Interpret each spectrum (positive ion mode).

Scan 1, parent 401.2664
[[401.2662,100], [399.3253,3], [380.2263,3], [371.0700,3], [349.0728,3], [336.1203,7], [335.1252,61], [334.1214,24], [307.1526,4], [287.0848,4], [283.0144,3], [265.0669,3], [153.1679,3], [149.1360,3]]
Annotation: Ion formula C23H38NaO4+; adduct and structure open. Another ion of the same compound would help confirm this. Observed at 567 s.

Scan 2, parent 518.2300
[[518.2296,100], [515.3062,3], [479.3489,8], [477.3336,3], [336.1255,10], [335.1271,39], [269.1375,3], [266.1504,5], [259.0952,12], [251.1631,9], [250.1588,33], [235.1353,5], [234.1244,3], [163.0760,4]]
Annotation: Tentative composition C32H33NNaO4+. Another ion of the same compound would help confirm this. Estimated probability 0.72. Observed at 567 s.

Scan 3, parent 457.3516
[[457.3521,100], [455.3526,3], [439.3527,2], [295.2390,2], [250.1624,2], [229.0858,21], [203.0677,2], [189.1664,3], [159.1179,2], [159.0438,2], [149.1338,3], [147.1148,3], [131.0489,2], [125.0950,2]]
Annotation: Tentative composition C24H50NaO6+. Another ion of the same compound would help confirm this. Observed at 570 s.

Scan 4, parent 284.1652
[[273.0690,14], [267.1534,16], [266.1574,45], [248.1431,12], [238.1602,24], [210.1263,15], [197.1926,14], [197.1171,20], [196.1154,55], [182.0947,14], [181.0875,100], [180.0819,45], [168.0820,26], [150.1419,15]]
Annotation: Neutral losses: 2 H2O to 248.1431, CH2O2 to 238.1602. Tentative composition C18H22NO2+. A better scan would help confirm this. Observed at 574 s.

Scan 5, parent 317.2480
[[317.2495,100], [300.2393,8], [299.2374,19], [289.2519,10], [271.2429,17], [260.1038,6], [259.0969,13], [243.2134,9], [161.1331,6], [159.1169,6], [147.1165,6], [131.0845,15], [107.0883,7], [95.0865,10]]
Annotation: Neutral losses: H2O to 299.2374, CO to 289.2519, CH2O2 to 271.2429. Peaks explained: 299.2374 C21H31O+, 289.2519 C20H33O+, 271.2429 C20H31+, 161.1331 C12H17+, 159.1169 C12H15+, 95.0865 C7H11+. Ion formula C21H33O2+; adduct and structure open. Observed at 575 s.

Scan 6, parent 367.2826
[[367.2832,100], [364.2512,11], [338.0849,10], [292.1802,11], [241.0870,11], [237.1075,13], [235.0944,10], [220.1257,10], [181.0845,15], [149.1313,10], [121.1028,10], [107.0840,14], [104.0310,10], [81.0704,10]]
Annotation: Peaks explained: 181.0845 C8H14NaO3+, 81.0704 C6H9+. Tentative composition C20H40NaO4+. Observed at 577 s.

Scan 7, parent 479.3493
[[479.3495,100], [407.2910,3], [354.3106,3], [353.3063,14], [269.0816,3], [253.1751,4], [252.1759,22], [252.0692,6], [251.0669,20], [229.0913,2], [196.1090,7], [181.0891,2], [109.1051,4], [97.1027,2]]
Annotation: Tentative composition C30H48NaO3+. A better scan would help confirm this. Observed at 579 s.

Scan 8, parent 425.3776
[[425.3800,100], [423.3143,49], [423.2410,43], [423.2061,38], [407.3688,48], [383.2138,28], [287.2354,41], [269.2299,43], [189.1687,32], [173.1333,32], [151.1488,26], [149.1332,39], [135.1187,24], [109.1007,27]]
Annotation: Fragments: 407.3688 C30H47+, 149.1332 C11H17+. Tentative composition C30H49O+. Much of the strong signal is not assigned to this ion. Observed at 580 s.

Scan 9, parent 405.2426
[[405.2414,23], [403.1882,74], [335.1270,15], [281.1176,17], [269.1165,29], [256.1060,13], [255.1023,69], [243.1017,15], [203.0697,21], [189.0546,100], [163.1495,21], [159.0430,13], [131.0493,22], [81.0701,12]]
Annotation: By mass alone: 81.0701 C6H9+. Formula: undetermined. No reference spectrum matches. Observed at 582 s.

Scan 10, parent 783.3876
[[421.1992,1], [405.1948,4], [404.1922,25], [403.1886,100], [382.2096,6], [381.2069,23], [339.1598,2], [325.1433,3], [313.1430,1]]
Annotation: Fragment formulas: 403.1886 C24H28NaO4+, 381.2069 C24H29O4+. Tentative composition C48H56NaO8+. Estimated probability 0.73. Observed at 584 s.

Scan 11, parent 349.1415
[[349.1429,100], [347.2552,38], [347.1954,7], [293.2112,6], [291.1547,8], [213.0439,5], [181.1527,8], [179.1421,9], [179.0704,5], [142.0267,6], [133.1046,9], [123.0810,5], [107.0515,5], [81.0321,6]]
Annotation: Tentative composition C20H22NaO4+. A better scan would help confirm this. Observed at 586 s.

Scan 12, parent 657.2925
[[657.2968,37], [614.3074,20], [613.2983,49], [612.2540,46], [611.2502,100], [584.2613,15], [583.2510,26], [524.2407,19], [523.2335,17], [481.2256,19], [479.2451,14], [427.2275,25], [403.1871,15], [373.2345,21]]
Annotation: Neutral losses: C2H6O to 611.2502. Peaks explained: 611.2502 C34H35N4O7+, 524.2407 C28H34N3O7+, 427.2275 C29H31O3+, 403.1871 C21H27N2O6+. Tentative composition C36H41N4O8+. Estimated probability 0.51. Observed at 587 s.

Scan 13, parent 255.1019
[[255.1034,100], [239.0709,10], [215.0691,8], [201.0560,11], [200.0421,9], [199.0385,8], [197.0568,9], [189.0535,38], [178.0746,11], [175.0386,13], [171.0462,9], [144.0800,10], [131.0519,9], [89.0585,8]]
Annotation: Neutral losses: C4H8 to 199.0385. Formula: undetermined. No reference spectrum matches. Observed at 592 s.

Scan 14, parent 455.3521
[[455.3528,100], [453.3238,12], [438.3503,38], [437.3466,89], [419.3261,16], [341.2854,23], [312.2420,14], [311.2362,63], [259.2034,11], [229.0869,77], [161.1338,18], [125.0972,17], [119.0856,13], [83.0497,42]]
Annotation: Fragments: 341.2854 C24H37O+, 311.2362 C22H31O+, 229.0869 C14H13O3+, 83.0497 C5H7O+. Ion formula C30H47O3+; adduct and structure open. Estimated probability 0.98. Observed at 594 s.

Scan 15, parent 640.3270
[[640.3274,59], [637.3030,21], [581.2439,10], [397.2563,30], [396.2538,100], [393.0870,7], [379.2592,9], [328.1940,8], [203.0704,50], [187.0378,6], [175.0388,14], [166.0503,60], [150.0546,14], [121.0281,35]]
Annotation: By mass alone: 121.0281 C7H5O2+. Formula candidates: C31H50N3O9S+ (score 0.12, explains 85%). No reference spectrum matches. Observed at 596 s.

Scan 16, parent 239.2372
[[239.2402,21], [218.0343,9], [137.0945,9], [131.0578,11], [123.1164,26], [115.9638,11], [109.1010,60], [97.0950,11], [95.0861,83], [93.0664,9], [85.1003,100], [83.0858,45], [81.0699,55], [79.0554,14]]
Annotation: Ion formula C16H31O+; adduct and structure open. Likely class: Fatty Acyls. A better scan would help confirm this. Estimated probability 0.98. Observed at 596 s.
Possible structures for C16H32O2 [M+H-H2O]+ (probability): 47% Palmitic acid, CCCCCCCCCCCCCCCC(=O)O; 5% 2,3-dimethyltetradecanoic acid, CCCCCCCCCCCC(C)C(C)C(=O)O; 48% something else

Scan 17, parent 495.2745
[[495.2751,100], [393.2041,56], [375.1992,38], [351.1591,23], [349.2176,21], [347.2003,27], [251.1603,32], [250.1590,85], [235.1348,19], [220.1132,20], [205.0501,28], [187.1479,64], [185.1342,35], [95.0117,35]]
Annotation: Neutral losses: C6H10O4 to 349.2176. Formula: undetermined. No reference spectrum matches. Observed at 599 s.

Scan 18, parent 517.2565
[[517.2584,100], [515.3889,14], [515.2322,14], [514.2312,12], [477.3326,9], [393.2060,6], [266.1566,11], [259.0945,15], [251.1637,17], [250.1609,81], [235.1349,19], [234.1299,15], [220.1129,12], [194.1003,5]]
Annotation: Tentative composition C30H38NaO6+. Another ion of the same compound would help confirm this. Observed at 599 s.

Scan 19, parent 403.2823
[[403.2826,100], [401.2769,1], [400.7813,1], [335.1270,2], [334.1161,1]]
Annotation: Tentative composition C23H40NaO4+. Another ion of the same compound would help confirm this. Observed at 601 s.

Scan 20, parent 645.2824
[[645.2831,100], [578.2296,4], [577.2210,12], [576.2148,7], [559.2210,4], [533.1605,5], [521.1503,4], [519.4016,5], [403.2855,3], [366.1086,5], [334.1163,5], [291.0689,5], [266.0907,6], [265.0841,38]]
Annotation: Neutral losses: C5H8 to 577.2210. Tentative composition C39H42NaO7+. Estimated probability 0.69. Observed at 602 s.

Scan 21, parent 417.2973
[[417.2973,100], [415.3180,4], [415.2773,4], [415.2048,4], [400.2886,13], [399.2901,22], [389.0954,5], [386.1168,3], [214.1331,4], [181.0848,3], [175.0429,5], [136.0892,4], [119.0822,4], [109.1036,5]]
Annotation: Tentative composition C24H42NaO4+. A better scan would help confirm this. Observed at 603 s.

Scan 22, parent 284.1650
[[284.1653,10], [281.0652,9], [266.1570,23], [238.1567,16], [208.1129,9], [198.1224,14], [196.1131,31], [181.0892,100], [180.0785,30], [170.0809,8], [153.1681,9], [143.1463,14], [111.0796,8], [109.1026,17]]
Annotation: Likely formula C18H21NO2 ([M+H]+, ion C18H22NO2+). Estimated probability 0.77. Observed at 605 s.

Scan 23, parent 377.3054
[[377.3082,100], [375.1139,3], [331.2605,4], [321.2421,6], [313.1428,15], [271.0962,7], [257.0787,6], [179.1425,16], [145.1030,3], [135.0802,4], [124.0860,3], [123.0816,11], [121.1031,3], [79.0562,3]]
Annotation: Neutral losses: C4H8 to 321.2421. By mass alone: 135.0802 C9H11O+. Formula: undetermined. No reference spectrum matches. Observed at 605 s.

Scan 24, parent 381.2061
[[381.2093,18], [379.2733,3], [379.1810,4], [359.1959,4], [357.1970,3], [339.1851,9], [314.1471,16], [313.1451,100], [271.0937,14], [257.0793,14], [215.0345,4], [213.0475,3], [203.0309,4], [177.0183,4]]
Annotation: Ion formula C24H29O4+; adduct and structure open. A better scan would help confirm this. Observed at 607 s.

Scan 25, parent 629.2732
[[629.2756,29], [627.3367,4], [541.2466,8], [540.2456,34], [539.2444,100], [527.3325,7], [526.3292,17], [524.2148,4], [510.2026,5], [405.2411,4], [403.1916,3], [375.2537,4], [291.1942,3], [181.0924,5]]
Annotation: Main product ions: 539.2444 C35H31N4O2+, 524.2148 C29H31N3NaO5+, 181.0924 C4H13N4O4+. Likely formula C36H38N4O5 ([M+Na]+, ion C36H38N4NaO5+). Estimated probability 0.70. Observed at 608 s.

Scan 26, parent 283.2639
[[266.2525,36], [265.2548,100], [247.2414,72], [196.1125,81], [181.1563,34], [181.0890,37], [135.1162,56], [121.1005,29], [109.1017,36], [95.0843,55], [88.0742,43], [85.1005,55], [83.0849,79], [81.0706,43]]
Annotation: Fragments: 247.2414 C18H31+, 135.1162 C10H15+, 83.0849 C6H11+. Ion formula C18H35O2+; adduct and structure open. Observed at 609 s.

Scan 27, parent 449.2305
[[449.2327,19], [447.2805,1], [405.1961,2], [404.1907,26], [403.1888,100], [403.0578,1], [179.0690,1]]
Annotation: Neutral losses: C2H6O to 403.1888. Likely formula C26H34O5 ([M+Na]+, ion C26H34NaO5+). Estimated probability 0.82. Observed at 610 s.

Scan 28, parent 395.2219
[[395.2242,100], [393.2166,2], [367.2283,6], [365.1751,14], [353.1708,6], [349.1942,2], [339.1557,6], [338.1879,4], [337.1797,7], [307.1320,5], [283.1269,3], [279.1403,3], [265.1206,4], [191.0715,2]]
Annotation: Main product ions: 367.2283 C24H31O3+, 365.1751 C23H25O4+, 337.1797 C22H25O3+. Tentative composition C25H31O4+. Observed at 610 s.

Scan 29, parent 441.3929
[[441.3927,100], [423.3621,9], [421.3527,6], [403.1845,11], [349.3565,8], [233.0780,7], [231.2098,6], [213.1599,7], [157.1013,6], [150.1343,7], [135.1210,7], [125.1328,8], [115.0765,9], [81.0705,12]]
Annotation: Ion formula C27H53O4+; adduct and structure open. A better scan would help confirm this. Observed at 610 s.

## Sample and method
Organism or sample type: Citrus sinensis
Acquired on: maXis 4G
Preparation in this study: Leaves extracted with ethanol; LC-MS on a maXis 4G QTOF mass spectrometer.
Extract: ethanol
Method: maXis 4G LC-MS
Material: leaf
Project: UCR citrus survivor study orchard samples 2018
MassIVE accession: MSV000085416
